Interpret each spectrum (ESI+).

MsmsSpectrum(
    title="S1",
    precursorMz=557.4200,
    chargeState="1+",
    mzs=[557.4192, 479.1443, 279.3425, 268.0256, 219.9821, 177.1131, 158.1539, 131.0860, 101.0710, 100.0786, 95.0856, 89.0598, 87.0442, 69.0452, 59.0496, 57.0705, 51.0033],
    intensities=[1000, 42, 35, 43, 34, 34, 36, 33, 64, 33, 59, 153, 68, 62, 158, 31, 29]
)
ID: Small ions: 131.0860 C10H11+, 101.0710 C4H9N2O+, 95.0856 C7H11+, 89.0598 C4H9O2+, 87.0442 C4H7O2+, 69.0452 C3H5N2+, 59.0496 C3H7O+, 57.0705 C4H9+. Often a marker: 89.0598 (polyethylene glycol unit); isomers are possible. Observed at 5.6 min.

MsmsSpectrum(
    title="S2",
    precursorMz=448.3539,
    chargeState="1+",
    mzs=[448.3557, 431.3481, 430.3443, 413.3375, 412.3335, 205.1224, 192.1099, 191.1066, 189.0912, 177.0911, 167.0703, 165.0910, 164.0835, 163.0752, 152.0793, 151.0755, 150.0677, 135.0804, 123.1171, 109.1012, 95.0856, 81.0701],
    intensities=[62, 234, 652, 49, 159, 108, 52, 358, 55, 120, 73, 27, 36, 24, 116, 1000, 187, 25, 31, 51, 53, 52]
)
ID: Precursor loses H2O to 430.3443, 2 H2O to 412.3335. Formula candidates: C26H46N3O3+ 0.83; C24H51NO4P+ 0.16. Top candidate: [M+H]+ of C26H45N3O3. Assuming C26H46N3O3+: main product ions: 430.3443 C26H44N3O2+, 412.3335 C26H42N3O+, 205.1224 C13H17O2+, 191.1066 C12H15O2+, 189.0912 C12H13O2+, 177.0911 C11H13O2+, 167.0703 C9H11O3+, 151.0755 C9H11O2+, 109.1012 C8H13+, 95.0856 C7H11+, 81.0701 C6H9+. Observed at 5.6 min.

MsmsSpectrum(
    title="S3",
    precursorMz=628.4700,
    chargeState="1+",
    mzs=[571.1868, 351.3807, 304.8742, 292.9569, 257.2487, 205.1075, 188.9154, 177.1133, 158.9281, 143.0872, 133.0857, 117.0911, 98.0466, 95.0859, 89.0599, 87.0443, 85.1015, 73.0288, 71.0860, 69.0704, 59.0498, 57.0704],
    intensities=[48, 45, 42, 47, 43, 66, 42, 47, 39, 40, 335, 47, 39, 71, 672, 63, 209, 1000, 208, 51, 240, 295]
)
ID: Small ions: 95.0859 C7H11+, 89.0599 C4H9O2+, 87.0443 C4H7O2+, 85.1015 C6H13+, 73.0288 C3H5O2+, 71.0860 C5H11+, 69.0704 C5H9+, 59.0498 C3H7O+, 57.0704 C4H9+. Often a marker: 89.0599 (polyethylene glycol unit); isomers are possible. Observed at 5.6 min.

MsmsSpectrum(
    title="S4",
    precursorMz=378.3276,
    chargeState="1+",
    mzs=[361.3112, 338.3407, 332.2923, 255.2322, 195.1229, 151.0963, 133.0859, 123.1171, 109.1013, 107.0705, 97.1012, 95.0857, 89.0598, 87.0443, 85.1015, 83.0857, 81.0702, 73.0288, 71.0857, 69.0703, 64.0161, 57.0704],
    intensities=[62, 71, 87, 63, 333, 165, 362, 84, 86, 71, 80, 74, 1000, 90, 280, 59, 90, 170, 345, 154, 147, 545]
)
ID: Small ions: 123.1171 C9H15+, 109.1013 C8H13+, 107.0705 C4H11O3+, 97.1012 C7H13+, 95.0857 C7H11+, 89.0598 C4H9O2+, 87.0443 C4H7O2+, 85.1015 C6H13+, 83.0857 C6H11+, 81.0702 C6H9+, 73.0288 C3H5O2+, 71.0857 C5H11+, 69.0703 C5H9+, 57.0704 C4H9+. Often a marker: 89.0598 (polyethylene glycol unit); isomers are possible. Observed at 5.6 min.

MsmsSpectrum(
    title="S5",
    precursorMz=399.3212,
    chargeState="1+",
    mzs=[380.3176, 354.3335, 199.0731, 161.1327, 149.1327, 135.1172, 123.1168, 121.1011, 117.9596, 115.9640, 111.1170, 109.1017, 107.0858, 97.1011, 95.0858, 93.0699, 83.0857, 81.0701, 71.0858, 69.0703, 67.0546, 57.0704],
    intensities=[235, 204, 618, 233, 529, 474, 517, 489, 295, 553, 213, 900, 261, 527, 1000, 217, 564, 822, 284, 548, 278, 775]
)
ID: Small ions: 161.1327 C12H17+, 149.1327 C11H17+, 135.1172 C10H15+, 123.1168 C9H15+, 121.1011 C9H13+, 111.1170 C8H15+, 109.1017 C8H13+, 107.0858 C8H11+, 97.1011 C7H13+, 95.0858 C7H11+, 93.0699 C7H9+, 83.0857 C6H11+, 81.0701 C6H9+, 71.0858 C5H11+, 69.0703 C5H9+, 67.0546 C5H7+, 57.0704 C4H9+. Formula candidates: C22H43N2O4+ 0.34. Observed at 5.6 min.

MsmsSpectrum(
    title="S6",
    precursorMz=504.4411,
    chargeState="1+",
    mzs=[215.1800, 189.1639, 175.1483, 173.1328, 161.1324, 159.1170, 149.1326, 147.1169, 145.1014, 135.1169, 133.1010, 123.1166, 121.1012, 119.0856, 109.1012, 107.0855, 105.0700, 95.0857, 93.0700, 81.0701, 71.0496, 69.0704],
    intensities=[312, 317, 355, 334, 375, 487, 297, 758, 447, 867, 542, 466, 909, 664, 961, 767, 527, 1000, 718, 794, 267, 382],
    assignment=["C16H23+", "C14H21+", "C13H19+", "C13H17+", "C12H17+", "C12H15+", "C11H17+", "C11H15+", "C11H13+", "C10H15+", "C10H13+", "C9H15+", "C9H13+", "C9H11+", "C8H13+", "C8H11+", "C8H9+", "C7H11+", "C7H9+", "C6H9+", "C4H7O+", "C5H9+"]
)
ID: Likely formula C32H54O3 ([M+NH4]+, ion C32H58NO3+). Observed at 5.6 min.

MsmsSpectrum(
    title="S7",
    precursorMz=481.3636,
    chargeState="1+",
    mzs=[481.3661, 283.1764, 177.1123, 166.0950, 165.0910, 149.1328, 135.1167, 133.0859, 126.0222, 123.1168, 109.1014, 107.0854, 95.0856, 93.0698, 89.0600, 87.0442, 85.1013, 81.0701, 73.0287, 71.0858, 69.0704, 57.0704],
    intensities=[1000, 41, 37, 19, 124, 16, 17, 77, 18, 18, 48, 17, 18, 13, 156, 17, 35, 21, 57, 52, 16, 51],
    assignment=["C30H50NaO3+ precursor", "", "", "", "C10H13O2+", "C11H17+", "C10H15+", "", "", "C9H15+", "C8H13+", "C8H11+", "C7H11+", "C7H9+", "", "C4H7O2+", "C6H13+", "C6H9+", "C3H5O2+", "C5H11+", "C5H9+", "C4H9+"]
)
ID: Best ion formula, uncertain: C30H50NaO3+. A better scan would help confirm this. Observed at 5.7 min.

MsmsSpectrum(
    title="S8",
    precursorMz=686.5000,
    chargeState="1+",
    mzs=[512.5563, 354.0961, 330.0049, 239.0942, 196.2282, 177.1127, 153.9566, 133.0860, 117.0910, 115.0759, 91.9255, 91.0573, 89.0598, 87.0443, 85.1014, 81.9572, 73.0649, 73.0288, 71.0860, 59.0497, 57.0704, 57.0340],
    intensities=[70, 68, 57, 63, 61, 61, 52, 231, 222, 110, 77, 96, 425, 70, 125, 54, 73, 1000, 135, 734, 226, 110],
    assignment=["", "", "", "", "", "C8H17O4+", "", "C6H13O3+", "C6H13O2+", "C6H11O2+", "", "", "C4H9O2+", "C4H7O2+", "C6H13+", "", "C4H9O+", "C3H5O2+", "C5H11+", "C3H7O+", "C4H9+", "C3H5O+"]
)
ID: Best ion formula, uncertain: C34H72NO12+. A better scan would help confirm this. Observed at 5.7 min.
Candidates for C34H68O12 [M+NH4]+, with the chance of each: CCCCCCCCCCCCCOCCOCCOCCOCCOCCOCCOCCOCCOCCOCCC(=O)O (0.09); CCCCCCCCCCCCCOCCOCCOCCOCCOCCOCCOCCOCCOCCOCCOC=O (in silico) (0.06); none of these (0.85)

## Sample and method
Organism: Mus musculus
Instrument: Q Exactive
Study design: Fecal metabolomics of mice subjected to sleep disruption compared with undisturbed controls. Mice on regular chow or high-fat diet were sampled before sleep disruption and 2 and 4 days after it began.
Preparation in this study: Fecal samples extracted and analysed by C18 reversed-phase UHPLC on a Thermo Q Exactive, positive-mode LC-MS/MS.
Time: day 4 of sleep disruption
Treatment: sleep disruption
Medium: high-fat diet
Strain: C57BL/6N
Method: C18 RP UHPLC, Q Exactive, positive mode
Latitude and longitude as deposited: 42.06 N, 87.67 W
Material: feces
Dataset: ONR MouseStudy
